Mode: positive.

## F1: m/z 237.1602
92.050 -> 244 C6H6N+
100.112 -> 778 C6H14N+
120.045 -> 1000 C7H6NO+
121.076 -> 175 C7H9N2+
135.092 -> 158 C8H11N2+
136.099 -> 84
164.072 -> 287 C9H10NO2+ (C4H11N lost)
177.139 -> 872 C11H17N2+ (C2H4O2 lost)
178.144 -> 67
237.159 -> 57 precursor
Result: [M+H]+ of C13H20N2O2, probably Procaine, CCN(CC)CCOC(=O)c1ccc(N)cc1. Likely class: Benzene and substituted derivatives. Confidence 0.84. RT = 4.9 min.
Chance of each structure for C13H20N2O2 [M+H]+: Procaine, CCN(CC)CCOC(=O)c1ccc(N)cc1 (84%); Metabutethamine, CC(C)CNCCOC(=O)c1cccc(N)c1 (4%); not listed (12%)

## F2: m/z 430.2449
81.070 -> 152 C6H9+
84.079 -> 68
99.045 -> 339 C5H7O2+
102.093 -> 81
115.039 -> 199 C5H7O3+
123.118 -> 209 C9H15+
159.067 -> 373 C7H11O4+
216.123 -> 1000 C10H18NO4+
245.130 -> 160
430.245 -> 497 precursor
Result: [M+H]+ of C21H35NO8, probably COC(=O)CCC(=O)OCCN1C(C)(C)CC(OC(=O)CCC(=O)OC)CC1(C)C. Likely class: Carboxylic acids and derivatives. Confidence 0.76. RT = 5.1 min.
Chance of each structure for C21H35NO8 [M+H]+: COC(=O)CCC(=O)OCCN1C(C)(C)CC(OC(=O)CCC(=O)OC)CC1(C)C (76%); not listed (24%)

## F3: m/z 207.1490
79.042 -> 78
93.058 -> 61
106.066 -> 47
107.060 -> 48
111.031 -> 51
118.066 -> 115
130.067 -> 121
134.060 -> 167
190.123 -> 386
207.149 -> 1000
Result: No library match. No confident formula. Mass differences fit NH3 to 190.123. Low-mass fragments fit 118.066 C8H8N+, 107.060 C6H7N2+, 106.066 C7H8N+. RT = 5.2 min

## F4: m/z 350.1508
81.046 -> 127 C4H5N2+
114.042 -> 58
130.065 -> 1000 C9H8N+
131.070 -> 82
132.046 -> 58
165.078 -> 106
168.930 -> 67
273.923 -> 64
291.942 -> 70
321.199 -> 50
Result: Ion C20H20N3O3+, likely [M+H]+ of C20H19N3O3; structure open. Confidence 0.72. RT = 4.9 min

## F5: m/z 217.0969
100.040 -> 180 C4H6NO2+
103.054 -> 113 C8H7+
118.066 -> 610 C8H8N+ (C4H5NO2 lost)
130.066 -> 1000 C9H8N+ indolylmethyl (quinolinium)
131.069 -> 67
157.077 -> 422 C10H9N2+ (C2H4O2 lost)
158.061 -> 231 C10H8NO+ (C2H5NO lost)
175.087 -> 329 C10H11N2O+ (C2H2O lost)
Result: [M+H]+ of C12H12N2O2, probably N-Acetyl-beta-oxotryptamine, CC(=O)NCC(=O)c1c[nH]c2ccccc12. Likely class: Indoles and derivatives. Confidence 0.71. RT = 4.7 min.
Chance of each structure for C12H12N2O2 [M+H]+: N-Acetyl-beta-oxotryptamine, CC(=O)NCC(=O)c1c[nH]c2ccccc12 (71%); N-[(1S)-1-(1H-indol-3-yl)-2-oxoethyl]acetamide, CC(=O)NC(C=O)c1c[nH]c2ccccc12 (4%); not listed (25%)

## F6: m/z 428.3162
98.097 -> 65 C6H12N+
126.126 -> 8
130.066 -> 109 C9H8N+
131.069 -> 13
206.190 -> 12 C14H24N+
214.077 -> 22
298.134 -> 24
350.152 -> 44
386.307 -> 9 C25H40NO2+ (C2H2O lost)
428.316 -> 1000 precursor
Result: Ion C27H42NO3+, likely [M+H]+ of C27H41NO3; structure open. Confidence 0.80. RT = 4.8 min.
Chance of each structure for C27H41NO3 [M+H]+: Peimisine, CC1=C2CC3C(CC(=O)C4CC(O)CCC43C)C2CCC12OC1CC(C)CNC1C2C (13%); CC1CCC2C(C)C3CCC4(O)C(CC5C4CC(=O)C4CC(=O)CCC45C)C3CN2C1 (7%); CC1CCC2C(C)C3C(CC4C5CC=C6CC(O)CC(=O)C6(C)C5CC(O)C43C)N2C1 (5%); CC1CCC2C(C)C3CC(O)C4C(=C3CN2C1)CC1C4CC(=O)C2CC(O)CCC21C (in silico) (4%); not listed (71%)

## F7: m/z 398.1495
134.047 -> 128 C5H4N5+
165.023 -> 47
182.050 -> 947
183.052 -> 65
248.096 -> 60
266.107 -> 1000
267.110 -> 145
398.150 -> 412 precursor
Result: [M+H]+ of C16H23N5O5S; best candidate, uncertain: 2-Methylthioribosyl-trans-zeatin, CSc1nc(NCC=C(C)CO)c2ncn(C3OC(CO)C(O)C3O)c2n1. Confidence 0.69. RT = 5.3 min.
Chance of each structure for C16H23N5O5S [M+H]+: 2-Methylthioribosyl-trans-zeatin, CSc1nc(NCC=C(C)CO)c2ncn(C3OC(CO)C(O)C3O)c2n1 (69%); not listed (31%)

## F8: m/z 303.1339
68.050 -> 119 C4H6N+
86.060 -> 77 C4H8NO+
91.056 -> 78 C7H7+
103.055 -> 115 C8H7+
120.081 -> 1000 C8H10N+
187.122 -> 121
215.118 -> 493 C13H15N2O+ (C3H4O3 lost)
243.113 -> 91 C14H15N2O2+ (C2H4O2 lost)
261.123 -> 923 C14H17N2O3+ (C2H2O lost)
262.125 -> 81
Result: [M+H]+ of C16H18N2O4; a weak lead is Nigrosporaamide A, CC(=O)OC1CC2C(=O)NC(Cc3ccccc3)C(=O)N2C1 or something close to it. Likely class: Carboxylic acids and derivatives. Confidence 0.63. RT = 4.8 min.
Chance of each structure for C16H18N2O4 [M+H]+: Nigrosporaamide A, CC(=O)OC1CC2C(=O)NC(Cc3ccccc3)C(=O)N2C1 (63%); not listed (37%)

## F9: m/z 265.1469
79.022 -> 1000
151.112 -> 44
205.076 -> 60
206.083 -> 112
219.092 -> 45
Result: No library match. Candidate ion formulas, none certain: C12H25O4S+ (60% of fragment height). RT = 5.1 min

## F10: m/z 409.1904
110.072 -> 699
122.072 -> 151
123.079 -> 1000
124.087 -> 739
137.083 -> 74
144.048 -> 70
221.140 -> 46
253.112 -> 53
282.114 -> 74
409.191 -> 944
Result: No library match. Candidate ion formulas, none certain: C19H29N4O4S+ (92% of fragment height). Low-mass fragments fit 124.087 C6H10N3+, 122.072 C6H8N3+, 110.072 C5H8N3+. RT = 4.7 min

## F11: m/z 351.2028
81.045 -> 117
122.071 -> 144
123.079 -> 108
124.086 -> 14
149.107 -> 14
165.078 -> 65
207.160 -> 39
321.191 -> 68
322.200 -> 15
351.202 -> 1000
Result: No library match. Candidate ion formulas, none certain: C17H27N4O4+ (69% of fragment height). Low-mass fragments fit 122.071 C6H8N3+, 81.045 C4H5N2+. RT = 5.2 min

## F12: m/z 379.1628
97.064 -> 306 C6H9O+
130.087 -> 186 C6H12NO2+
140.071 -> 661 C7H10NO2+
158.081 -> 257 C7H12NO3+
166.026 -> 1000 C9H5NNaO+
168.023 -> 269
205.062 -> 473 C10H9N2O3+
222.089 -> 436 C13H13NNaO+
291.111 -> 229 C16H16N2NaO2+ (C4H8O2 lost)
361.151 -> 312
Result: Tentative composition C20H24N2NaO4+. Another ion of the same compound would help confirm this. Confidence 0.64. RT = 4.9 min

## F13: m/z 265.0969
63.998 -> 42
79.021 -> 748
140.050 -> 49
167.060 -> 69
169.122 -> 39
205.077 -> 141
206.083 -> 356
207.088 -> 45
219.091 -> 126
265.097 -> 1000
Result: Ion C16H13N2O2+, likely [M+H]+ of C16H12N2O2; structure open. RT = 5.1 min

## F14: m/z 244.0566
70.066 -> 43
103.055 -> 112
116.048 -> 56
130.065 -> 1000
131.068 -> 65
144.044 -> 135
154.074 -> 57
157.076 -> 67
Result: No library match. No confident formula. Low-mass fragments fit 130.065 C9H8N+, 103.055 C8H7+. RT = 4.7 min

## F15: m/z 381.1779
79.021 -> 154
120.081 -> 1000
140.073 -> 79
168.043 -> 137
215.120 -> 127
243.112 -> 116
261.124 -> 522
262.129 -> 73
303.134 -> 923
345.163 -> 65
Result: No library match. No confident formula. Low-mass fragments fit 120.081 C8H10N+. RT = 4.8 min

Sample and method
Organism or sample type: Streptomyces sp. BRA-346
Instrument: ESI-qQTOF Impact II
Sample: medium: A1 medium; treatment: no elicitor (control)
Data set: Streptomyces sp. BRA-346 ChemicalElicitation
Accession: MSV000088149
